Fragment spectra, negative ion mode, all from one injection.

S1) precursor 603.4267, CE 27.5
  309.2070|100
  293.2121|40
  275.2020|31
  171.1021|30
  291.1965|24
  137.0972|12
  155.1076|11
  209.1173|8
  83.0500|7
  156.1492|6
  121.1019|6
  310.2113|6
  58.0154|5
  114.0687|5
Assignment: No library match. No formula scored well. Low-mass fragments fit 155.1076 C9H15O2-, 137.0972 C9H13O-, 83.0500 C5H7O-.

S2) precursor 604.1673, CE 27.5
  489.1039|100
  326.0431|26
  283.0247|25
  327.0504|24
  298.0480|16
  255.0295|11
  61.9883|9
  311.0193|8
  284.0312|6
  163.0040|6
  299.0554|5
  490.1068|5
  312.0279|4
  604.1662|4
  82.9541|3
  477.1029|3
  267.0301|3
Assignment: Best ion formula, uncertain: C28H30NO14-. Confidence 0.82.
Annotated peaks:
604.1662: precursor
489.1039: C23H21O12- (C5H9NO2 lost)
326.0431: C17H10O7-•
298.0480: C16H10O6-•

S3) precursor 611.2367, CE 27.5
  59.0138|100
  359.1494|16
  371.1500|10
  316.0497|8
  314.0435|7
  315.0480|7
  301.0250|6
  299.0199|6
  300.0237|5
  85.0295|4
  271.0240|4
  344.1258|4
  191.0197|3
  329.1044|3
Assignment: C29H39O14-; most likely C27H36O12 as [M+CH3COO]-. No structure assigned. Confidence 0.73.
Annotated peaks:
371.1500: C21H23O6-
359.1494: C20H23O6-
85.0295: C4H5O2-
59.0138: C2H3O2-

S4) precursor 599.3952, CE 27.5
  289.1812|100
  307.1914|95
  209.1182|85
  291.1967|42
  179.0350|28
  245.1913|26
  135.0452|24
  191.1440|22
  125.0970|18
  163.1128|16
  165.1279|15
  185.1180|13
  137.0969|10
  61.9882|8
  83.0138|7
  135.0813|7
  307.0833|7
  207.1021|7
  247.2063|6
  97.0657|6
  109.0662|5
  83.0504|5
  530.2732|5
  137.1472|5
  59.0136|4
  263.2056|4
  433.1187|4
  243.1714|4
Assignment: Best ion formula, uncertain: C36H55O7-. Confidence 0.77.
Annotated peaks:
307.1914: C18H27O4-
307.0833: C15H15O7-
291.1967: C18H27O3-
289.1812: C18H25O3-
247.2063: C17H27O-
245.1913: C17H25O-
209.1182: C12H17O3-
207.1021: C12H15O3-
191.1440: C13H19O-
185.1180: C10H17O3-
179.0350: C9H7O4-
165.1279: C11H17O-
163.1128: C11H15O-
137.0969: C9H13O-
135.0813: C9H11O-
135.0452: C8H7O2-
125.0970: C8H13O-
109.0662: C7H9O-
97.0657: C6H9O-
83.0504: C5H7O-
83.0138: C4H3O2-
59.0136: C2H3O2-

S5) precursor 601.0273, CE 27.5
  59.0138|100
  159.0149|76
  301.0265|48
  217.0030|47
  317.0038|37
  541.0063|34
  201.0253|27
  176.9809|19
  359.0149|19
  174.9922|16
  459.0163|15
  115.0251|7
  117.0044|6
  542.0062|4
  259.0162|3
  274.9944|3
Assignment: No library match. No formula scored well. Losses from the precursor: C2H4O2 to 541.0063. Low-mass fragments fit 59.0138 C2H3O2-.

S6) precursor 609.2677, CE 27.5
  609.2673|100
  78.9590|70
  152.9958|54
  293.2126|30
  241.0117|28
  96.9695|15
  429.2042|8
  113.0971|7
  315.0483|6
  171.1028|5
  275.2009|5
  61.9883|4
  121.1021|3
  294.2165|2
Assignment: Tentatively the lipid LPI 18:3;O (C27H47O13P, [M-H]-). Confidence 0.80.
Annotated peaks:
609.2673: precursor
429.2042: C21H34O7P- (C6H12O6 lost)
315.0483: C9H16O10P-
293.2126: C18H29O3-
241.0117: C6H10O8P-
171.1028: C9H15O3-
152.9958: C3H6O5P-
113.0971: C7H13O-
96.9695: H2O4P-
78.9590: O3P-

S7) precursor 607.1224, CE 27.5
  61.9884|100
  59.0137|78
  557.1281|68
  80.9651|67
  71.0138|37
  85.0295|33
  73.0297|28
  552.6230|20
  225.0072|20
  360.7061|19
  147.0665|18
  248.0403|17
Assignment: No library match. No formula scored well. Low-mass fragments fit 147.0665 C6H11O4-, 85.0295 C4H5O2-, 73.0297 C3H5O2-, 71.0138 C3H3O2-, 59.0137 C2H3O2-.

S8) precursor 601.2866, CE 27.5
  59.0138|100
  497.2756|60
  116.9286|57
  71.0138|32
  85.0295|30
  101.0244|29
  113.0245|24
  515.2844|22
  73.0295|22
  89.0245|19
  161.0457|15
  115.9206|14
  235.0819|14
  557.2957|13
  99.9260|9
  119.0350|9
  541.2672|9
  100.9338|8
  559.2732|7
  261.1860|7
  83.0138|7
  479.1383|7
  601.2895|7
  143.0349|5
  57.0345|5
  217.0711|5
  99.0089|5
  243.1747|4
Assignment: C29H45O13-; most likely C29H46O13 as [M-H]-. No structure assigned. Confidence 0.88.
Annotated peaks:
601.2895: precursor
557.2957: C28H45O11- (CO2 lost)
541.2672: C27H41O11- (C2H4O2 lost)
497.2756: C26H41O9- (C3H4O4 lost)
261.1860: C17H25O2-
235.0819: C9H15O7-
217.0711: C9H13O6-
161.0457: C6H9O5-
143.0349: C6H7O4-
119.0350: C4H7O4-
113.0245: C5H5O3-
101.0244: C4H5O3-
99.0089: C4H3O3-
89.0245: C3H5O3-
85.0295: C4H5O2-
83.0138: C4H3O2-
73.0295: C3H5O2-
71.0138: C3H3O2-
59.0138: C2H3O2-
57.0345: C3H5O-

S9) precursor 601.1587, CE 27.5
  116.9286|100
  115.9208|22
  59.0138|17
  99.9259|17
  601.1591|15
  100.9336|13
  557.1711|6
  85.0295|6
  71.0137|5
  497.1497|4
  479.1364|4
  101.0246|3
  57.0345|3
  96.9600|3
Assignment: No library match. No formula scored well. Low-mass fragments fit 85.0295 C4H5O2-, 59.0138 C2H3O2-.

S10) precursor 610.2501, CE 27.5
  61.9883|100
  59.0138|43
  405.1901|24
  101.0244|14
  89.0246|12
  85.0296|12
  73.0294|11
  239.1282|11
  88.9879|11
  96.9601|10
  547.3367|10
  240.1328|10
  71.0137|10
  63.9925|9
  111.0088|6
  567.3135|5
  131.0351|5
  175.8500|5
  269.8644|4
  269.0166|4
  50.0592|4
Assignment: Best ion formula, uncertain: C29H40NO13-. Confidence 0.79.
Annotated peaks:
239.1282: C13H19O4-
131.0351: C5H7O4-
111.0088: C5H3O3-
101.0244: C4H5O3-
89.0246: C3H5O3-
88.9879: C2HO4-
85.0296: C4H5O2-
73.0294: C3H5O2-
71.0137: C3H3O2-
59.0138: C2H3O2-

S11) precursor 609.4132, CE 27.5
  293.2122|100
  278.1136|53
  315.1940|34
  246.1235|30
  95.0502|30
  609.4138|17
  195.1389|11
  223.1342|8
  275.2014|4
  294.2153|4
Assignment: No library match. No formula scored well. Low-mass fragments fit 95.0502 C6H7O-.

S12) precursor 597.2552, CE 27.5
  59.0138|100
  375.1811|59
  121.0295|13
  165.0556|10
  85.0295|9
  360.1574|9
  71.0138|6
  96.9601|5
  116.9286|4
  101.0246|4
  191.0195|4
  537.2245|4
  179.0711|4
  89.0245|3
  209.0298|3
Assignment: C29H41O13-; most likely C27H38O11 as [M+CH3COO]-. No structure assigned. Confidence 0.88.
Annotated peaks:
375.1811: C21H27O6-
165.0556: C9H9O3-
121.0295: C7H5O2-
85.0295: C4H5O2-
71.0138: C3H3O2-
59.0138: C2H3O2-
Possible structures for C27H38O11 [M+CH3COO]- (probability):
COc1ccc(CC(CO)C(CO)Cc2ccc(OC3OC(CO)C(O)C(O)C3O)c(OC)c2)cc1OC 0.10
none of these 0.90

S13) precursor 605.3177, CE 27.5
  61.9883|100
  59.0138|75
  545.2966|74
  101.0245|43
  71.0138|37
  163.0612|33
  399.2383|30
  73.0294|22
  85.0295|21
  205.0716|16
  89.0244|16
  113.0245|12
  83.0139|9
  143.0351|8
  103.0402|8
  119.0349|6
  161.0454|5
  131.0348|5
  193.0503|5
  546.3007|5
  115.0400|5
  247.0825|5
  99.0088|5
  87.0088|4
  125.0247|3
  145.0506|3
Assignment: Ion formula C29H49O13-; adduct and structure open. Confidence 0.96.
Annotated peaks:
545.2966: C27H45O11- (C2H4O2 lost)
399.2383: C21H35O7-
247.0825: C10H15O7-
205.0716: C8H13O6-
193.0503: C10H9O4-
163.0612: C6H11O5-
161.0454: C6H9O5-
143.0351: C6H7O4-
131.0348: C5H7O4-
119.0349: C4H7O4-
115.0400: C5H7O3-
113.0245: C5H5O3-
103.0402: C4H7O3-
101.0245: C4H5O3-
99.0088: C4H3O3-
89.0244: C3H5O3-
87.0088: C3H3O3-
85.0295: C4H5O2-
83.0139: C4H3O2-
73.0294: C3H5O2-
71.0138: C3H3O2-
59.0138: C2H3O2-

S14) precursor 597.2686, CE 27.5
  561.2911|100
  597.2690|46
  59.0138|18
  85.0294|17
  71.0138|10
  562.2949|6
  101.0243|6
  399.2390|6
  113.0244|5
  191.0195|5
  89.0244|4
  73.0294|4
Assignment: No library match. No formula scored well. Low-mass fragments fit 113.0244 C5H5O3-, 101.0243 C4H5O3-, 85.0294 C4H5O2-, 71.0138 C3H3O2-, 59.0138 C2H3O2-.

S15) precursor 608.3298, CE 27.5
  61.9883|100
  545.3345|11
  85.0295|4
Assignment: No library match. No formula scored well.

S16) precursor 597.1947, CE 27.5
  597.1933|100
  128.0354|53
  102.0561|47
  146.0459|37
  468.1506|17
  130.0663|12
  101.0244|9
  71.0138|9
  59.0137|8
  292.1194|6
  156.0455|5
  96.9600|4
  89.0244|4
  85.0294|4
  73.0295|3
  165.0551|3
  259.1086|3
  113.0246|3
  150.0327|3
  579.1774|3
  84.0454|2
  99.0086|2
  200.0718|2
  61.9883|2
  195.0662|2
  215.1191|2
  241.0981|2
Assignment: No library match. Candidate ion formulas, none certain: C26H33N2O14- (score 0.19, explains 91%). Low-mass fragments fit 146.0459 C5H8NO4-, 130.0663 C9H8N-, 128.0354 C5H6NO3-, 113.0246 C5H5O3-, 102.0561 C4H8NO2-, 101.0244 C4H5O3-, 89.0244 C3H5O3-, 85.0294 C4H5O2-, 73.0295 C3H5O2-, 71.0138 C3H3O2-, 59.0137 C2H3O2-.

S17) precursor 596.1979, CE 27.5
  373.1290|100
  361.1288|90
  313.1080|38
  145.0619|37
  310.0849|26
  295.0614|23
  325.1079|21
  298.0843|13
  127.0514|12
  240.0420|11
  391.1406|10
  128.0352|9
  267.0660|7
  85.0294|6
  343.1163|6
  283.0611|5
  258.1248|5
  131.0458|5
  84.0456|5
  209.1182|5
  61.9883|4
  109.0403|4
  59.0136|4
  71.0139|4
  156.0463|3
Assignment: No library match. Candidate ion formulas, none certain: C21H35N5O13P- (score 0.61, explains 97%). Assuming C21H35N5O13P-: fragment formulas: 343.1163 C12H24O9P-, 298.0843 C15H12N3O4-, 258.1248 C14H16N3O2-, 145.0619 C5H9N2O3-, 131.0458 C4H7N2O3-, 128.0352 C5H6NO3-, 127.0514 C5H7N2O2-, 85.0294 C4H5O2-, 84.0456 C4H6NO-.

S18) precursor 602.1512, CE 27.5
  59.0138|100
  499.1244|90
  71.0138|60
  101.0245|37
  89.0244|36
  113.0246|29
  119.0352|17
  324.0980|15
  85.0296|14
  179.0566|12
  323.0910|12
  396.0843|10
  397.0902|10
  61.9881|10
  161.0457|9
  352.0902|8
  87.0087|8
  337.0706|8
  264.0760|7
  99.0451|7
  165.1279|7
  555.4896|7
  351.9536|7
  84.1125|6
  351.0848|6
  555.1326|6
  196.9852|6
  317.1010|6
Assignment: Best ion formula, uncertain: C28H28NO14-. Confidence 0.82.
Annotated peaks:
499.1244: C25H23O11- (C3H5NO3 lost)
396.0843: C21H16O8-•
179.0566: C6H11O6-
165.1279: C11H17O-
161.0457: C6H9O5-
119.0352: C4H7O4-
113.0246: C5H5O3-
101.0245: C4H5O3-
99.0451: C5H7O2-
89.0244: C3H5O3-
87.0087: C3H3O3-
85.0296: C4H5O2-
71.0138: C3H3O2-
59.0138: C2H3O2-

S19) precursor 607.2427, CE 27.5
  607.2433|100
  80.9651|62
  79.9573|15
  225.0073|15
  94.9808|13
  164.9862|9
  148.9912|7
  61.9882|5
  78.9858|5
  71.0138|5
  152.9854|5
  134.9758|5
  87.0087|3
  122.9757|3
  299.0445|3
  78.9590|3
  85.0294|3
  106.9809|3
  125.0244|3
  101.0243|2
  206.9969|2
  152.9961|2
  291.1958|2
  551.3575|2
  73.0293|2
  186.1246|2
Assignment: Best ion formula, uncertain: C27H43O13S-. Confidence 0.63.
Annotated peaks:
607.2433: precursor
299.0445: C9H15O9S-
225.0073: C6H9O7S-
164.9862: C4H5O5S-
148.9912: C4H5O4S-
134.9758: C3H3O4S-
125.0244: C6H5O3-
122.9757: C2H3O4S-
106.9809: C2H3O3S-
101.0243: C4H5O3-
94.9808: CH3O3S-
87.0087: C3H3O3-
85.0294: C4H5O2-
80.9651: HO3S-
78.9858: CH3O2S-
71.0138: C3H3O2-

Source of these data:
Organism listed for the study: Rostellularia procumbens
Acquired on: Q Exactive
Study: Reference metabolome of Rostellularia procumbens, several tissues, redundant spectra removed
